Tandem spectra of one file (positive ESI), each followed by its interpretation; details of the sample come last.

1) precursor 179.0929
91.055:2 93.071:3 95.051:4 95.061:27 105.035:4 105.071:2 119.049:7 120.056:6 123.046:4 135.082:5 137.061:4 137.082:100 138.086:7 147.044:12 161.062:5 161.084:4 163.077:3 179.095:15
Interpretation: Ion formula probably C8H11N4O+. A better scan would help confirm this. RT 0.1 min.

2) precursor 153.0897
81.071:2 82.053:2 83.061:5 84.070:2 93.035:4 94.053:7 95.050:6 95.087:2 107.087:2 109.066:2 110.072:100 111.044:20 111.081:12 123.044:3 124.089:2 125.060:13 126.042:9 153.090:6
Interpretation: Peaks explained: 125.060 C7H9O2+, 111.081 C7H11O+, 111.044 C6H7O2+, 95.050 C6H7O+. Ion C9H13O2+, likely [M+H]+ of C9H12O2; structure open. RT 0.1 min.

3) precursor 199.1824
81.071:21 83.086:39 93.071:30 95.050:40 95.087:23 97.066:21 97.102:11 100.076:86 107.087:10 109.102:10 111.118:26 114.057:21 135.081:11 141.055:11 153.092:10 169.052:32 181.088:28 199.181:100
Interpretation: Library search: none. Formula: undetermined. Fragments with one fitting formula: 100.076 C5H10NO+. RT 0.2 min.

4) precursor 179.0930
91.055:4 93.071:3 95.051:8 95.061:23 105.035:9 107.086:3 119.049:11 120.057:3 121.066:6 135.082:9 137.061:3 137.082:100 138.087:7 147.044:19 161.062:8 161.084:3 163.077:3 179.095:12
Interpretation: Ion formula probably C8H11N4O+. A better scan would help confirm this. RT 0.2 min.

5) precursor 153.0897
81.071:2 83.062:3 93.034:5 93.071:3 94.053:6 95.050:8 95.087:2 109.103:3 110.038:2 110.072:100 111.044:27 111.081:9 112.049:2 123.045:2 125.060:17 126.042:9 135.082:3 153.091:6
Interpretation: Main product ions: 125.060 C7H9O2+, 111.081 C7H11O+, 111.044 C6H7O2+, 95.050 C6H7O+. Ion C9H13O2+, likely [M+H]+ of C9H12O2; structure open. RT 0.2 min.

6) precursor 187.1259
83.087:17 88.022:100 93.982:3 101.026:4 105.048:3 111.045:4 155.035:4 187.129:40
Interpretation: Likely 3-cyclohexyl-1,1-dimethylthiourea, CN(C)C(=S)NC1CCCCC1 (C9H18N2S, [M+H]+). RT 0.3 min.
Possible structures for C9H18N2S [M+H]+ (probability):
3-cyclohexyl-1,1-dimethylthiourea, CN(C)C(=S)NC1CCCCC1, p=0.74
not listed, p=0.26

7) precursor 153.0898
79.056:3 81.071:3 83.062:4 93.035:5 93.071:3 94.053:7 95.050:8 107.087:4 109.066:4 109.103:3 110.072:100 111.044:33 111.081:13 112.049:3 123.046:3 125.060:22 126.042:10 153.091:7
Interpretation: Assigned ions: 125.060 C7H9O2+, 111.081 C7H11O+, 111.044 C6H7O2+. Ion C9H13O2+, likely [M+H]+ of C9H12O2; structure open. RT 0.3 min.

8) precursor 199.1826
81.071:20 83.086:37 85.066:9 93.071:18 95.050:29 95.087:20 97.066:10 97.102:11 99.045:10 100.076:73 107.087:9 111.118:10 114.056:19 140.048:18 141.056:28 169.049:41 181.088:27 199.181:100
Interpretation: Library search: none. Formula: undetermined. Fragments with one fitting formula: 100.076 C5H10NO+, 83.086 C6H11+. RT 0.3 min.

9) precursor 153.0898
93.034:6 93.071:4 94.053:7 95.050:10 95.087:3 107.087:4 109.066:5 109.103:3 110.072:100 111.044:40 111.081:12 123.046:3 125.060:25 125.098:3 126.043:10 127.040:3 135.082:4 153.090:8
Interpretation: Peaks explained: 125.060 C7H9O2+, 111.081 C7H11O+, 111.044 C6H7O2+. Ion C9H13O2+, likely [M+H]+ of C9H12O2; structure open. RT 0.4 min.

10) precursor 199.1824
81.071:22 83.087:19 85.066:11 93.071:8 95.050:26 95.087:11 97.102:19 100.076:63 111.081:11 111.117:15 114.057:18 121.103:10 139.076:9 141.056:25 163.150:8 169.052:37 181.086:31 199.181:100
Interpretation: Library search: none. Formula: undetermined. Fragments with one fitting formula: 111.117 C8H15+, 100.076 C5H10NO+. RT 0.4 min.

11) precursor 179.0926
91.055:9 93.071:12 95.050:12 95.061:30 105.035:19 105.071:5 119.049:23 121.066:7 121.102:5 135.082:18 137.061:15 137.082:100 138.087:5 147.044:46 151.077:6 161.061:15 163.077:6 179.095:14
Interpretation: Composition C8H11N4O+; not identified further. Another ion of the same compound would help confirm this. RT 0.5 min.

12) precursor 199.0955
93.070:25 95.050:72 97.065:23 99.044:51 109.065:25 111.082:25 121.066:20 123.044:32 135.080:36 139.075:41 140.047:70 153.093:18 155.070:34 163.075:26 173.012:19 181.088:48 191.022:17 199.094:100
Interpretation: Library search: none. Formula: undetermined. Neutral losses: 2 H2O to 163.075, C2H4O2 to 139.075. Fragments with one fitting formula: 155.070 C8H11O3+, 99.044 C5H7O2+, 95.050 C6H7O+. RT 0.5 min.

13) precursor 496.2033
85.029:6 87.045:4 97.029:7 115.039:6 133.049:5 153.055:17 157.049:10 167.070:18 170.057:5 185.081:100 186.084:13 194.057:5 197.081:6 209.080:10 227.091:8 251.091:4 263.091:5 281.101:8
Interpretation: Fragments: 209.080 C11H13O4+, 185.081 C9H13O4+, 167.070 C9H11O3+, 153.055 C8H9O3+. [M+NH4]+ of C20H30O13; probably COc1cc(OC2OC(COC3OCC(O)C(O)C3O)C(O)C(O)C2O)cc(OC)c1OC or a near isomer. RT 0.6 min.

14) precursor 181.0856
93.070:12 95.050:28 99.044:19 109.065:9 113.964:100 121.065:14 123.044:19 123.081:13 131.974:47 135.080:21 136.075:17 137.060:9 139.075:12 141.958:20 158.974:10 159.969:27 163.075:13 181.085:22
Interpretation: Fragment formulas: 163.075 C10H11O2+, 123.044 C7H7O2+, 121.065 C8H9O+, 99.044 C5H7O2+, 95.050 C6H7O+, 93.070 C7H9+. Ion formula probably C10H13O3+. Much of the strong signal is not assigned to this ion. RT 0.6 min.

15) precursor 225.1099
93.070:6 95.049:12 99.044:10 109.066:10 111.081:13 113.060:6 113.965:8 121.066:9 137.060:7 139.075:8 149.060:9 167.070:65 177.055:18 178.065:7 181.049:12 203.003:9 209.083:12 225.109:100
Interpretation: Assigned ions: 111.081 C7H11O+, 99.044 C5H7O2+, 95.049 C6H7O+. Ion formula probably C10H18NaO4+. RT 0.6 min.

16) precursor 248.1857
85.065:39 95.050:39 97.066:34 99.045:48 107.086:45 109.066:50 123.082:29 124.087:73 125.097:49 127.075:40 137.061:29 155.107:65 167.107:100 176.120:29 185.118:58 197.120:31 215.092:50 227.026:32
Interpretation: Fragments: 167.107 C10H15O2+, 155.107 C9H15O2+. Ion C12H26NO4+, likely [M+NH4]+ of C12H22O4; structure open. RT 0.6 min.

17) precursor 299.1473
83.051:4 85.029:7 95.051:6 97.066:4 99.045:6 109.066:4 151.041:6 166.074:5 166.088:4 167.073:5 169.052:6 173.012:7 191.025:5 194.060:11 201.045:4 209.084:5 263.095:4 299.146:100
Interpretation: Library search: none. Formula: undetermined. Fragments with one fitting formula: 85.029 C4H5O2+. RT 0.6 min.

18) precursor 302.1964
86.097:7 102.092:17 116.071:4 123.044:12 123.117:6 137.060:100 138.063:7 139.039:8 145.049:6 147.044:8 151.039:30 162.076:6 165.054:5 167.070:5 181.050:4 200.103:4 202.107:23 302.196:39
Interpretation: Tentatively CC1(C)CC(OC(=O)CCC(=O)O)CC(C)(C)N1CCO (C15H27NO5, [M+H]+). A better scan would help confirm this. RT 0.6 min.
Possible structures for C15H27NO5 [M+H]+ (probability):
CC1(C)CC(OC(=O)CCC(=O)O)CC(C)(C)N1CCO, p=0.59
not listed, p=0.41

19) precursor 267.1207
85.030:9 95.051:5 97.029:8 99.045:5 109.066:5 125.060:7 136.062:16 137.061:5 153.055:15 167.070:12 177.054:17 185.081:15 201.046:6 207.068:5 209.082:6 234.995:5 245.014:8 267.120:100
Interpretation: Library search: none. Formula: undetermined. Fragments with one fitting formula: 153.055 C8H9O3+, 136.062 C5H6N5+, 97.029 C5H5O2+. RT 0.6 min.

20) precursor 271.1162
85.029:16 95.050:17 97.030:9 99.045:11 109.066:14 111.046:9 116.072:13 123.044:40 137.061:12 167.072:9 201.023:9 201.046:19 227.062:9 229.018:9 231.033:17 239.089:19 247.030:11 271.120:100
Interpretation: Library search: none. Formula: undetermined. Fragments with one fitting formula: 123.044 C7H7O2+, 95.050 C6H7O+, 85.029 C4H5O2+. RT 0.6 min.

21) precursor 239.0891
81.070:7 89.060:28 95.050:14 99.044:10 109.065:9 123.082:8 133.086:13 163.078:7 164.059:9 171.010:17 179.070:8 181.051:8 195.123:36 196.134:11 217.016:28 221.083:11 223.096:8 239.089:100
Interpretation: Composition C10H16NaO5+; not identified further. A better scan would help confirm this. RT 0.6 min.

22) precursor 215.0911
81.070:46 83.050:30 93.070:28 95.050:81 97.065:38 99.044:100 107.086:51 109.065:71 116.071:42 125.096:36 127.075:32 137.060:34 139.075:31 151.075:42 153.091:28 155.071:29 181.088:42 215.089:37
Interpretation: Assigned ions: 109.065 C7H9O+, 107.086 C8H11+, 99.044 C5H7O2+, 95.050 C6H7O+. Ion formula probably C10H15O5+. RT 0.6 min.

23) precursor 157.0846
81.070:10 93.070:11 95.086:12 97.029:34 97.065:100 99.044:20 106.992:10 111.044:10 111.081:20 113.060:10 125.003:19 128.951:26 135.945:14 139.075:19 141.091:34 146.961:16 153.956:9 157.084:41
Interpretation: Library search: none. Formula: undetermined. Neutral losses: H2O to 139.075. Fragments with one fitting formula: 141.091 C8H13O2+, 97.065 C6H9O+, 97.029 C5H5O2+. RT 0.7 min.

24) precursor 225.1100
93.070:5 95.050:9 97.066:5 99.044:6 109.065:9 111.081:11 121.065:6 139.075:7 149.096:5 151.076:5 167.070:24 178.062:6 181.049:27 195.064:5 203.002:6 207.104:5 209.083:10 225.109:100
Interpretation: Main product ions: 111.081 C7H11O+, 95.050 C6H7O+. Ion C10H18NaO4+, likely [M+Na]+ of C10H18O4; structure open. RT 0.7 min.

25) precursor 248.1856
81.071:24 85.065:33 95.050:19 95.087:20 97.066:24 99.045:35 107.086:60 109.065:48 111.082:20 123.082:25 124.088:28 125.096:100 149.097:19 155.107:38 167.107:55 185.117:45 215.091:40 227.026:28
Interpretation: Ion C12H26NO4+, likely [M+NH4]+ of C12H22O4; structure open. RT 0.7 min.

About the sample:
Organism listed for the study: Bike
Instrument: Q Exactive
Preparation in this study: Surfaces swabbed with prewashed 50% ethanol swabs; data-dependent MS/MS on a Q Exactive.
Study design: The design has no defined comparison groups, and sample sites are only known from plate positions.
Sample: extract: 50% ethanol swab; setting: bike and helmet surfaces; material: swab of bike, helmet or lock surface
Data set: Wide MS Course Human Habitat Group 1
Repository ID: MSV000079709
